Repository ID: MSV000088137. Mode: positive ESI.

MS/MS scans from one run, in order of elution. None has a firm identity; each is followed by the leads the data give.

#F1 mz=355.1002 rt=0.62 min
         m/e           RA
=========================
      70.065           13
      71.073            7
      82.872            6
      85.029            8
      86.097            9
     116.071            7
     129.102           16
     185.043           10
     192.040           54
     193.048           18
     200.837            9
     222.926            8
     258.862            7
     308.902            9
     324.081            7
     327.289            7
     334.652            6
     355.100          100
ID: Neutral losses: C6H10O5 to 193.048. Low-mass fragments fit 129.102 C6H13N2O+, 116.071 C5H10NO2+, 86.097 C5H12N+, 85.029 C4H5O2+, 70.065 C4H8N+. Possible markers: 86.097 (leucine or isoleucine immonium), 70.065 (proline immonium).

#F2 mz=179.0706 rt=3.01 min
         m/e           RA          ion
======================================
      55.018           25     C3H3O+
      89.060           14
      95.049           13     C6H7O+
      99.044           42    C5H7O2+
     105.034           20     C7H5O+
     105.070           22      C8H9+
     111.969           64
     119.049           37     C8H7O+
     123.044           37    C7H7O2+
     123.081           22    C8H11O+
     129.979           14
     133.065           25     C9H9O+
     139.964           16
     147.044          100    C9H7O2+
     155.975           13
     161.060           69   C10H9O2+
     163.148           13
     179.071           57 C10H11O3+ precursor
ID: C10H11O3+; most likely C10H10O3 as [M+H]+. No structure assigned.
Chance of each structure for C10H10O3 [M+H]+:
- 13% Coniferyl aldehyde, COc1cc(C=CC=O)ccc1O
- 8% Methyl 4-hydroxycinnamate, COC(=O)C=Cc1ccc(O)cc1
- 4% 3-(3-hydroxy-4-methoxyphenyl)prop-2-enal, COc1ccc(C=CC=O)cc1O
- 75% none of these

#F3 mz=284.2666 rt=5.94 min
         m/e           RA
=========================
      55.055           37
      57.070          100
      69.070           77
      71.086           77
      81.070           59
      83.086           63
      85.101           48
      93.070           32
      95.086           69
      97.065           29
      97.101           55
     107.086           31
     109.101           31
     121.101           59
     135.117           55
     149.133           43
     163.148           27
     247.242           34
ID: Ion formula probably C18H35O2+. The selected precursor is its M+1 isotope peak.
